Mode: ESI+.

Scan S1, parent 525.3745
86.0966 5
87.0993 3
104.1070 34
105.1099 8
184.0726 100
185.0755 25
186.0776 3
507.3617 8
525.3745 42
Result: The ion is C26H55NO7P+. Class: Glycerophospholipids. What was isolated is the M+1 isotope of that ion. Estimated probability 0.97. Retention 11.3 min.

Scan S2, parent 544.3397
86.0961 4
104.1070 46 C5H14NO+
124.9999 3
184.0726 100
185.0760 3
526.3293 6 C26H50NNaO6P+
544.3391 42 precursor
Result: Tentative composition C26H52NNaO7P+. Class: Glycerophospholipids. This ion alone may not settle the call. Estimated probability 0.86. Retention 11.6 min.

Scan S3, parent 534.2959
60.0815 3
86.0965 29 C5H12N+
87.1018 4
104.1068 100 C5H14NO+
162.9551 28 C2H5KO4P+
262.7588 7
313.2664 4
475.2227 86 C21H41KO7P+
476.2253 12
534.2939 97 precursor
Result: Tentatively the lipid LPC 16:0 (C24H50NO7P, [M+K]+). Estimated probability 0.62. Retention 11.6 min.

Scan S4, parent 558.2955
86.0971 12 C5H12N+
104.1064 92 C5H14NO+
105.1115 9
112.8942 10
162.9545 46 C2H5KO4P+
334.6948 19
336.6907 12
499.2211 100 C23H41KO7P+
500.2240 10
558.2943 99 precursor
Result: Likely the lipid LPC 18:2 (C26H50NO7P, [M+K]+). Estimated probability 0.77. Retention 11.9 min.

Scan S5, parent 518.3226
44.0505 4
86.0957 18 C5H12N+
97.0632 3
104.1070 72 C5H14NO+
146.9803 14
184.0727 100 C5H15NO4P+
185.0758 6
313.2737 4
459.2466 33
518.3200 51 precursor
Result: C26H49NO7P+; most likely C26H48NO7P as [M+H]+. No structure assigned. Class: Glycerophospholipids. Estimated probability 0.86. Retention 12.1 min.

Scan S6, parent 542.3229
86.0958 7 C5H12N+
104.1074 100 C5H14NO+
105.1128 5
184.0731 77 C5H15NO4P+
220.9001 4
361.2700 4
483.2458 10
524.3160 12 C28H47NO6P+
525.3223 4
542.3230 80 precursor
Result: Likely the lipid LPC 20:5 (C28H48NO7P, [M+H]+). Estimated probability 0.80. Retention 12.1 min.

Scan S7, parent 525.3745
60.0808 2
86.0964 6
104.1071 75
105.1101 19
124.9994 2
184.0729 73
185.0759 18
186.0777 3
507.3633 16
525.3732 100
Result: The ion is C26H55NO7P+. Class: Glycerophospholipids. What was isolated is the M+1 isotope of that ion. Estimated probability 0.97. Retention 12.1 min.

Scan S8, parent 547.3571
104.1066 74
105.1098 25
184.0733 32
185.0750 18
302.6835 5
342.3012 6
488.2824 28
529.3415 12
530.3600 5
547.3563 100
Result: Tentatively the lipid LPC 20:3 (C28H52NO7P, [M+H]+). What was isolated is the M+1 isotope of that ion. Estimated probability 0.50. Retention 12.8 min.

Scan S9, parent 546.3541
59.0495 6 C3H7O+
86.0957 7 C5H12N+
99.0799 5 C6H11O+
104.1070 100 C5H14NO+
184.0723 28
253.9535 6
254.8241 9
372.7348 5
487.2751 26
546.3507 66 precursor
Result: Tentative composition C26H54NNaO7P+. Class: Glycerophospholipids. Estimated probability 0.67. Retention 12.9 min.

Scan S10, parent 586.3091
86.0954 3
104.1068 43 C5H14NO+
437.2018 3
459.2478 21
460.2507 3
518.3209 100
519.3253 19
526.2867 3
Result: Tentative composition C27H50NNaO9P+. This ion alone may not settle the call. Estimated probability 0.55. Retention 13.0 min.

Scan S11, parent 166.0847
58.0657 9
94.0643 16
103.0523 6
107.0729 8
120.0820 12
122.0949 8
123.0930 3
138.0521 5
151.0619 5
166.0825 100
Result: Precursor loses CO2 to 122.0949. Small ions: 58.0657 C3H8N+. Retention 13.2 min.

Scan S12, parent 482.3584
44.0498 3
86.0968 6 C5H12N+
89.0597 3
104.1071 100 C5H14NO+
105.1103 3
184.0724 14 C5H15NO4P+
283.1738 3
341.3032 2
482.3596 53 precursor
Result: Likely the lipid LPC O-16:0 (C24H52NO6P, [M+H]+). Estimated probability 0.83. Retention 13.4 min.

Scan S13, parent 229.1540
58.0660 23 C3H8N+
60.0820 45
70.0655 53 C4H8N+
96.0825 5
107.0622 6
114.0501 3
116.0716 11 C5H10NO2+
142.0865 67 C7H12NO2+
143.0908 2
229.1537 100 precursor
Result: Tentatively Tmap, CC(C(=O)N1CCCC1C(=O)[O-])[N+](C)(C)C (C11H21N2O3, [M]+). Class: Carboxylic acids and derivatives. Estimated probability 0.69. Retention 13.8 min.
Chance of each structure for C11H20N2O3 [M]+: Tmap, CC(C(=O)N1CCCC1C(=O)[O-])[N+](C)(C)C (0.69) | other (0.31)

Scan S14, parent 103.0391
43.0185 100 C2H3O+
46.0651 12
56.0495 15
57.0340 45 C3H5O+
58.0643 31
59.0736 16
61.0286 21 C2H5O2+
73.0274 12 C3H5O2+
77.0375 33
85.0282 24 C4H5O2+
Result: Tentatively Acetoacetic acid, CC(=O)CC(=O)O (C4H6O3, [M+H]+). Estimated probability 0.59. Retention 13.8 min.
Chance of each structure for C4H6O3 [M+H]+: Acetoacetic acid, CC(=O)CC(=O)O (0.59) | other (0.41)

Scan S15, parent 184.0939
86.0957 13 C5H12N+
109.0503 6
125.0003 40
125.0204 100 C4H6NaO3+
184.0926 15 precursor
Result: Tentative composition C7H15NNaO3+. A better scan would help confirm this. Estimated probability 0.89. Retention 14.2 min.

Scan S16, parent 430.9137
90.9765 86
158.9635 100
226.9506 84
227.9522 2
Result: Reads as salt cluster ion (C6H6O12Na7+). Estimated probability 0.84. Retention 14.3 min.

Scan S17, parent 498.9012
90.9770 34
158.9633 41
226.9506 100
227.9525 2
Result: Reads as salt cluster ion (C7H3O10F6Na6+). Estimated probability 0.96. Retention 14.4 min.

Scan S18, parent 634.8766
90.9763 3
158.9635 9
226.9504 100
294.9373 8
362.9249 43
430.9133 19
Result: Reads as inorganic or metal-containing ion. Estimated probability 0.80. Retention 14.5 min.

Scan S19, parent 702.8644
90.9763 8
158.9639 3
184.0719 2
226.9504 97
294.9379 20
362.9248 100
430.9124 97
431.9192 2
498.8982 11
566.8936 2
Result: Reads as salt cluster ion (C10H10O20Na11+). Estimated probability 0.89. Retention 14.5 min.

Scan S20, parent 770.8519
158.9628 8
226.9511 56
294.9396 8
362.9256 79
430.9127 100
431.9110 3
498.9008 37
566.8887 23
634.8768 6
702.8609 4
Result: Reads as salt cluster ion (C11H7O18F6Na10+). Estimated probability 0.90. Retention 14.5 min.

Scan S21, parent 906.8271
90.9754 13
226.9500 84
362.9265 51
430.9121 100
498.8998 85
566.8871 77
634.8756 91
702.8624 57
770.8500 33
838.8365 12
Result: Reads as salt cluster ion (C13H13O26Na14+). Estimated probability 0.90. Retention 14.5 min.

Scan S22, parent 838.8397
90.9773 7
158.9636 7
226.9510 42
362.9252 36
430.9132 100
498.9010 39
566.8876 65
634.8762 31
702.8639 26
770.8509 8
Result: Reads as salt cluster ion (C12H8O20F6Na11+). Estimated probability 0.92. Retention 14.5 min.

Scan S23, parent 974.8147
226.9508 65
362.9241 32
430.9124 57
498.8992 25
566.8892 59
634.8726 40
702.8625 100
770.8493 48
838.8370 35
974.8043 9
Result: Reads as salt cluster ion (C14H14O28Na15+). Estimated probability 0.73. Retention 14.6 min.

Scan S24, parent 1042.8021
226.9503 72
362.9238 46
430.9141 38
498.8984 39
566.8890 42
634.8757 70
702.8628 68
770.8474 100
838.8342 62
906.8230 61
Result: Reads as salt cluster ion (C15H13O28F3Na15+). Estimated probability 0.73. Retention 14.6 min.

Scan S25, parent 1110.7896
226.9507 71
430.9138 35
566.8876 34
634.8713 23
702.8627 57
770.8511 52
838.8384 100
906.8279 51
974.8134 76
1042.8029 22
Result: Reads as salt cluster ion (C16H12O28F6Na15+). Estimated probability 0.61. Retention 14.8 min.

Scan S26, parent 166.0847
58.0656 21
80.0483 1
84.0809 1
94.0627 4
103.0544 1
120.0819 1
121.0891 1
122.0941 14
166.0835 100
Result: Precursor loses CO2 to 122.0941. Small ions: 103.0544 C8H7+, 58.0656 C3H8N+. Retention 14.9 min.

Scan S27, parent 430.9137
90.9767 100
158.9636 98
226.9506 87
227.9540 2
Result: Reads as salt cluster ion (C6H6O12Na7+). Estimated probability 0.84. Retention 14.9 min.

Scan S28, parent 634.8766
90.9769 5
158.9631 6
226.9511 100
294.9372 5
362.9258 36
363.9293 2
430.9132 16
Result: Reads as inorganic or metal-containing ion. Estimated probability 0.80. Retention 15.0 min.

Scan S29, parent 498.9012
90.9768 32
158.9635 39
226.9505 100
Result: Reads as inorganic or metal-containing ion. Estimated probability 0.80. Retention 15.0 min.

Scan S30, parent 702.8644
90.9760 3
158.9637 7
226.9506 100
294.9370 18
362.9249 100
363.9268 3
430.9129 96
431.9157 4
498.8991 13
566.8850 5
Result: Reads as salt cluster ion (C10H6O16F6Na9+). Estimated probability 0.91. Retention 15.1 min.

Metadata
Species: Homo sapiens
Mass spectrometer: 6545 Q-TOF LC/MS
This injection: dose: 15 uL injection
Project: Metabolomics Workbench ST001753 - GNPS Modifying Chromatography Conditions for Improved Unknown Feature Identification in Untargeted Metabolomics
Tags: GNPS
